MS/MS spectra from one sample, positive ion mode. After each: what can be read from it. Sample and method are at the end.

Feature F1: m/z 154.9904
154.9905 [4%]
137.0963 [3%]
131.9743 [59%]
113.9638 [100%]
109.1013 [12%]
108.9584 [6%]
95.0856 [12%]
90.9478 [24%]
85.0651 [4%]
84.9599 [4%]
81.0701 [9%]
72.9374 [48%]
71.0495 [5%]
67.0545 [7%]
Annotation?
Likely inorganic or metal-containing ion. Confidence 0.80. RT = 3.6 min

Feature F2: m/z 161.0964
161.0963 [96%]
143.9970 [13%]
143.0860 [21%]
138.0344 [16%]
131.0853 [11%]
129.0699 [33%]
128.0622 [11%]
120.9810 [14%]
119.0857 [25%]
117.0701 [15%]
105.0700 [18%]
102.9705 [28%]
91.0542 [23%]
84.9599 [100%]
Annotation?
Composition C11H13O+; not identified further. RT = 3.6 min

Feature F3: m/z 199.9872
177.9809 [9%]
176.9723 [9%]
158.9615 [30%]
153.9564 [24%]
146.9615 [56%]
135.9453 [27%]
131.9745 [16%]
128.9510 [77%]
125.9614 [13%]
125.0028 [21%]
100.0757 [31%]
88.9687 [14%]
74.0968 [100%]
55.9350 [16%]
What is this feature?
Likely inorganic or metal-containing ion. Confidence 0.80. RT = 3.7 min

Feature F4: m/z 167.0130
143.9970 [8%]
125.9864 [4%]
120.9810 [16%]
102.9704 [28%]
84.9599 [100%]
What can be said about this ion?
Likely inorganic or metal-containing ion. Confidence 0.80. RT = 3.7 min

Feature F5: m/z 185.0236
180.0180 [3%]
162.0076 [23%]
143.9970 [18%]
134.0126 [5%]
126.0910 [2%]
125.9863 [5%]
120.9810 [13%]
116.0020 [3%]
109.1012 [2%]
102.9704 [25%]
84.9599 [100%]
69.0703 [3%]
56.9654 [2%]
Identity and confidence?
Reads as calcium adduct ion (CaC5H9N2O3+). Confidence 0.93. RT = 3.8 min

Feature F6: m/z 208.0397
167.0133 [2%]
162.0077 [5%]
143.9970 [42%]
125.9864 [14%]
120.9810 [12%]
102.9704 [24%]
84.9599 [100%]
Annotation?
Reads as calcium adduct ion (CaC7H10N3O2+). Confidence 0.80. RT = 3.8 min

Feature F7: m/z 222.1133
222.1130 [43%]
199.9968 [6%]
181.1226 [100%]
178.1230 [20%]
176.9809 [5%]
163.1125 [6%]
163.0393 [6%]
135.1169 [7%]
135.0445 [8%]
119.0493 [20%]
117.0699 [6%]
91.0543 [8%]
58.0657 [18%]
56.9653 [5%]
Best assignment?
Composition C12H16NO3+; not identified further. RT = 3.9 min

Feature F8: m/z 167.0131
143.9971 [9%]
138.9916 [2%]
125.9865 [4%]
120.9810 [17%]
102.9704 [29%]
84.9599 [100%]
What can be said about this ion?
Likely inorganic or metal-containing ion. Confidence 0.80. RT = 3.9 min

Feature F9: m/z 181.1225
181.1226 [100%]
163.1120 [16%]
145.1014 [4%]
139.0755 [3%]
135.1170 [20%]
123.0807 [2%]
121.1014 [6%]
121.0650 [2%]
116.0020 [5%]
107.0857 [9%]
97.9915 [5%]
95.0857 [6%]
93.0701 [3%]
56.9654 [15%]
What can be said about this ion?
[M+H]+ of C11H16O2, probably Dihydroactinidiolide, CC1(C)CCCC2(C)OC(=O)C=C12. Likely class: Benzofurans. Confidence 0.81. RT = 3.9 min.
Fragment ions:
  m/z 93.0701 C7H9+ (C4H8O2 lost)
  m/z 95.0857 C7H11+ (C4H6O2 lost)
  m/z 107.0857 C8H11+ (C3H6O2 lost)
  m/z 121.0650 C8H9O+ (C3H8O lost)
  m/z 121.1014 C9H13+ (C2H4O2 lost)
  m/z 123.0807 C8H11O+ (C3H6O lost)
  m/z 135.1170 C10H15+ (CH2O2 lost)
  m/z 139.0755 C8H11O2+ (C3H6 lost)
  m/z 145.1014 C11H13+ (2 H2O lost)
  m/z 163.1120 C11H15O+ (H2O lost)
  m/z 181.1226 C11H17O2+ (precursor)
Chance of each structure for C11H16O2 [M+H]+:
  Dihydroactinidiolide, CC1(C)CCCC2(C)OC(=O)C=C12 81%
  none of these 19%

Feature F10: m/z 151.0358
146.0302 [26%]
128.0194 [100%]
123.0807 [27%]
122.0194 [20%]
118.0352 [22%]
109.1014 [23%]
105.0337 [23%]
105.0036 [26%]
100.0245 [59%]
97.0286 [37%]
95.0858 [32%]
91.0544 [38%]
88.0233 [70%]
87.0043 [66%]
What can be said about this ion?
Reads as magnesium adduct ion (MgC5H7N2O2+). Confidence 0.64. RT = 3.9 min

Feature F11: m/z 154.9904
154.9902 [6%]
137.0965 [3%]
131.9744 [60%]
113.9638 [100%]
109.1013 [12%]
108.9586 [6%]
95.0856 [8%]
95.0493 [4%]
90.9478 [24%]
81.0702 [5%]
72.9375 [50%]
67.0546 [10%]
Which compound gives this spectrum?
Likely inorganic or metal-containing ion. Confidence 0.80. RT = 4.0 min

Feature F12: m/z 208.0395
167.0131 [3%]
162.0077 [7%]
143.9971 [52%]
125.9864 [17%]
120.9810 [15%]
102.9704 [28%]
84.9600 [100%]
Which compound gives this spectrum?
Reads as calcium adduct ion (CaC7H10N3O2+). Confidence 0.80. RT = 4.0 min

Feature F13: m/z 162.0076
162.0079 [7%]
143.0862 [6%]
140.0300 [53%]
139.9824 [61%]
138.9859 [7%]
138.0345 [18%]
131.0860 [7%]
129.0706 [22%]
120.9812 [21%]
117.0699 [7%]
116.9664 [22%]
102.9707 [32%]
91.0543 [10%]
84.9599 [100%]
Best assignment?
Likely inorganic or metal-containing ion. Confidence 0.80. RT = 4.0 min

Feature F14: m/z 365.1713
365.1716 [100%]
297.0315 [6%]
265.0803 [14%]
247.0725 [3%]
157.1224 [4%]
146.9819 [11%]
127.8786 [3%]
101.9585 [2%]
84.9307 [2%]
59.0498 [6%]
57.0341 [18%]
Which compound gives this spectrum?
Ion formula probably C14H31NaO7P+. This scan alone may not settle the call. Confidence 0.73. RT = 4.1 min.
Fragment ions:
  m/z 57.0341 C3H5O+
  m/z 59.0498 C3H7O+
  m/z 146.9819 C2H5NaO4P+
  m/z 157.1224 C9H17O2+
  m/z 365.1716 C14H31NaO7P+ (precursor)
Chance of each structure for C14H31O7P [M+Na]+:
  bis(2-butoxyethyl) 2-hydroxyethyl phosphate, CCCCOCCOP(=O)(OCCO)OCCOCCCC 45%
  none of these 55%

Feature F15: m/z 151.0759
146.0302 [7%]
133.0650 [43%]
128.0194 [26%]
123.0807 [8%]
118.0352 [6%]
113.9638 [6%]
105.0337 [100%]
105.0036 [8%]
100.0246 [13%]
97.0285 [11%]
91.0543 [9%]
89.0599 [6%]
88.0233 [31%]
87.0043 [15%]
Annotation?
Ion C9H11O2+, likely [M+H]+ of C9H10O2; structure open. Confidence 0.87. RT = 4.1 min.
Fragment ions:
  m/z 91.0543 C7H7+ (C2H4O2 lost)
  m/z 97.0285 C5H5O2+ (C4H6 lost)
  m/z 105.0337 C7H5O+ (C2H6O lost)
  m/z 123.0807 C8H11O+ (CO lost)
  m/z 133.0650 C9H9O+ (H2O lost)
Chance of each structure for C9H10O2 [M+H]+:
  Hydrocinnamic acid, O=C(O)CCc1ccccc1 13%
  Phenylacetylcarbinol, CC(=O)C(O)c1ccccc1 11%
  Benzyl acetate, CC(=O)OCc1ccccc1 4%
  none of these 72%

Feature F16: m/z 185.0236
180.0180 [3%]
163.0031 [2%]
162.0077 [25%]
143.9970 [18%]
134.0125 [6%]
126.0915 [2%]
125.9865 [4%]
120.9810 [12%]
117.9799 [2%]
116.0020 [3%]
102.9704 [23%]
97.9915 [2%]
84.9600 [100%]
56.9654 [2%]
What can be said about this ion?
Reads as calcium adduct ion (CaC5H9N2O3+). Confidence 0.93. RT = 4.2 min

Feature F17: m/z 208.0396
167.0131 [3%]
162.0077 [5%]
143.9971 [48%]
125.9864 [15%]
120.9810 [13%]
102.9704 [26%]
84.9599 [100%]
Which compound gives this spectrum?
Reads as calcium adduct ion (CaC7H10N3O2+). Confidence 0.80. RT = 4.2 min

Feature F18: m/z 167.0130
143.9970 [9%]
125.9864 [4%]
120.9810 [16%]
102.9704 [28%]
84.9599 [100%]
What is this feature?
Likely inorganic or metal-containing ion. Confidence 0.80. RT = 4.2 min

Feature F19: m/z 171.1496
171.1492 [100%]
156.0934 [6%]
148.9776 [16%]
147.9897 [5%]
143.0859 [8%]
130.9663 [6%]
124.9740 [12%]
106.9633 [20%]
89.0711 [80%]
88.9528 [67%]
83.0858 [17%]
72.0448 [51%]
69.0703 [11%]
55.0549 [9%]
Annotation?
[M+H]+ of C9H18N2O; best candidate, uncertain: 3-Cyclohexyl-1,1-dimethylurea, CN(C)C(=O)NC1CCCCC1. Confidence 0.51. RT = 4.2 min.
Fragment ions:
  m/z 55.0549 C4H7+
  m/z 69.0703 C5H9+
  m/z 72.0448 C3H6NO+ (C6H13N lost)
  m/z 83.0858 C6H11+ (C3H8N2O lost)
  m/z 89.0711 C3H9N2O+ (C6H10 lost)
  m/z 171.1492 C9H19N2O+ (precursor)
Chance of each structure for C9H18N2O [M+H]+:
  3-Cyclohexyl-1,1-dimethylurea, CN(C)C(=O)NC1CCCCC1 51%
  none of these 49%

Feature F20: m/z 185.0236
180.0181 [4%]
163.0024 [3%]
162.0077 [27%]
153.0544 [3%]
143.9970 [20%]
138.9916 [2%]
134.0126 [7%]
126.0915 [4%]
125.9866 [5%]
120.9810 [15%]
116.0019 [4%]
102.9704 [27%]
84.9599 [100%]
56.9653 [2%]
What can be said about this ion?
Reads as calcium adduct ion (CaC5H9N2O3+). Confidence 0.93. RT = 4.3 min

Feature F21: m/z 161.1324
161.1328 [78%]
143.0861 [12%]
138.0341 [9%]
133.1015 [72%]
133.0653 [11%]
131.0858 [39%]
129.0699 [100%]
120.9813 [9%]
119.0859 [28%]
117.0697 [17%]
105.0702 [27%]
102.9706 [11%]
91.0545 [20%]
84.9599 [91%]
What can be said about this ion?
Composition C12H17+; not identified further. May be an in-source fragment. RT = 4.4 min

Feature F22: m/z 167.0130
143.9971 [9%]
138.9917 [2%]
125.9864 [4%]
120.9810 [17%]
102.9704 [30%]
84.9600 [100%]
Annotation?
Likely inorganic or metal-containing ion. Confidence 0.80. RT = 4.4 min

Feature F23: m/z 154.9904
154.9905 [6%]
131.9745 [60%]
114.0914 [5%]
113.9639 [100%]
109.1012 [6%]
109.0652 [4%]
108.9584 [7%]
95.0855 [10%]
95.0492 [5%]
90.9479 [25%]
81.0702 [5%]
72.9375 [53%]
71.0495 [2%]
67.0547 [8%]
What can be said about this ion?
Likely inorganic or metal-containing ion. Confidence 0.80. RT = 4.4 min

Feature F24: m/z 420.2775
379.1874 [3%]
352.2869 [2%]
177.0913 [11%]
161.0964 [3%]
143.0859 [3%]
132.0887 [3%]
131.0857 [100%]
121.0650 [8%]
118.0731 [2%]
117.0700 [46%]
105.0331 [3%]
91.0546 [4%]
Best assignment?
Small ions: 131.0857 C10H11+, 121.0650 C8H9O+, 117.0700 C9H9+. Candidate ion formulas, none certain: C24H39ClN3O+, score 0.16. RT = 4.5 min

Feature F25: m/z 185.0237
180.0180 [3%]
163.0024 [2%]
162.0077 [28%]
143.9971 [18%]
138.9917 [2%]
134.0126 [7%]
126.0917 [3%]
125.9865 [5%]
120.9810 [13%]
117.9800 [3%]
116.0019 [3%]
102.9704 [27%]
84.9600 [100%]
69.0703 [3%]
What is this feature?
Reads as calcium adduct ion (CaC5H9N2O3+). Confidence 0.93. RT = 4.5 min

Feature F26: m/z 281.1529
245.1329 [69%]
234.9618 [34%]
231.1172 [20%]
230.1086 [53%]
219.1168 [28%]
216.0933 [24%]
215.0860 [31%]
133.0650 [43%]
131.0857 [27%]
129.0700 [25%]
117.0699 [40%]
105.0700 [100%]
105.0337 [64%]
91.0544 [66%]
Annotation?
Ion C19H21O2+, likely [M+H]+ of C19H20O2; structure open. Confidence 0.77. RT = 4.6 min.
Fragment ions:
  m/z 91.0544 C7H7+
  m/z 105.0337 C7H5O+
  m/z 105.0700 C8H9+
  m/z 117.0699 C9H9+
  m/z 129.0700 C10H9+
  m/z 131.0857 C10H11+
  m/z 133.0650 C9H9O+
  m/z 215.0860 C17H11+ (C2H10O2 lost)
  m/z 216.0933 C17H12+•
  m/z 219.1168 C17H15+ (C2H6O2 lost)
  m/z 230.1086 C18H14+•
  m/z 231.1172 C18H15+ (CH6O2 lost)
  m/z 245.1329 C19H17+ (2 H2O lost)

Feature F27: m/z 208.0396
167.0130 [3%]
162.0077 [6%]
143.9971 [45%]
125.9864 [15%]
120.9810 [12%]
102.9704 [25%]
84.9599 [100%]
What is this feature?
Reads as calcium adduct ion (CaC7H10N3O2+). Confidence 0.80. RT = 4.6 min

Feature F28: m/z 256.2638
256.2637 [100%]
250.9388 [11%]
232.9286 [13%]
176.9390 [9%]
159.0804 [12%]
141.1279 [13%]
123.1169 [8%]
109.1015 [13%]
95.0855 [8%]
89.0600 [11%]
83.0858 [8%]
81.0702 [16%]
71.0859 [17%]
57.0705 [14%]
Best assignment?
Ion formula probably C16H34NO+. Confidence 0.68. RT = 4.6 min.
Fragment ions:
  m/z 57.0705 C4H9+
  m/z 71.0859 C5H11+
  m/z 81.0702 C6H9+
  m/z 83.0858 C6H11+
  m/z 95.0855 C7H11+
  m/z 109.1015 C8H13+
  m/z 123.1169 C9H15+
  m/z 141.1279 C9H17O+
  m/z 256.2637 C16H34NO+ (precursor)

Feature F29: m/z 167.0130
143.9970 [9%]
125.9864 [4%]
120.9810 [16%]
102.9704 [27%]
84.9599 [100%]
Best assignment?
Likely inorganic or metal-containing ion. Confidence 0.80. RT = 4.6 min

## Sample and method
Organism: Homo sapiens
Acquired on: Q Exactive
Sample: method: C18 positive ESI, Q Exactive; run type: standard; material: standard mix of compounds
Dataset: Amerindians UrbanizationGradient
Keywords: feces, urine, skin, urban
